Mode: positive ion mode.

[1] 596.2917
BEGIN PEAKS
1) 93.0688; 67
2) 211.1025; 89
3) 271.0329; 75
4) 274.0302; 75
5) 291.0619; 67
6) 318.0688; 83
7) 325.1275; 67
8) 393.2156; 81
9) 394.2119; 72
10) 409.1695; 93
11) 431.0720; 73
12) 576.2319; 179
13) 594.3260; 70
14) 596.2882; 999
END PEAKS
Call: Losses from the precursor: C8H13NO5 to 393.2156. Elutes at 2.5 min.

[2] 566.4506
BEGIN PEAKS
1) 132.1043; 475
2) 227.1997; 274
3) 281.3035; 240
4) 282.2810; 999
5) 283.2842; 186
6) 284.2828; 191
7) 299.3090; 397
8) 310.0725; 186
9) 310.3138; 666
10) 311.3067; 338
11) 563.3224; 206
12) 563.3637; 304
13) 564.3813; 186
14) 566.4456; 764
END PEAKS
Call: Unknown. Elutes at 9.7 min.

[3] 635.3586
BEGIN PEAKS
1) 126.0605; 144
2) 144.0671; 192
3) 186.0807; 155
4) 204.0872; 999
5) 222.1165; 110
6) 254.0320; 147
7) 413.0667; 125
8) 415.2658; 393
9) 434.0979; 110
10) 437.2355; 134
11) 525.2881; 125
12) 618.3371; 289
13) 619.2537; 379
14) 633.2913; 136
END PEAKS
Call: Losses from the precursor: NH3 to 618.3371. Low-mass fragments fit 144.0671 C6H10NO3+. Elutes at 2.6 min.

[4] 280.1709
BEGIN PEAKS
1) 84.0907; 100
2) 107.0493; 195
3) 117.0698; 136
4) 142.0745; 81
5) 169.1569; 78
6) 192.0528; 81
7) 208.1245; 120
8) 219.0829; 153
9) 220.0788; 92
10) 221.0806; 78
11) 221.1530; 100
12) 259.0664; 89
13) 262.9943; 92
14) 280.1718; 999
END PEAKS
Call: Tentatively Doxepin, CN(C)CCC=C1c2ccccc2COc2ccccc21 (C19H21NO, [M+H]+). Elutes at 3.8 min.

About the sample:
Organism: Homo sapiens
MS platform: maXis
Preparation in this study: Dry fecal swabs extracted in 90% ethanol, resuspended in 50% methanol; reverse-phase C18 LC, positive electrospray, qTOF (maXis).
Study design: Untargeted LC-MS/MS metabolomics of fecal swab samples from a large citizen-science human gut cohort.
Material: feces
Clinical group: unhealthy (not otherwise specified)
Extract: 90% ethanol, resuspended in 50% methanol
Study: AmericanGut3K dataset
Repository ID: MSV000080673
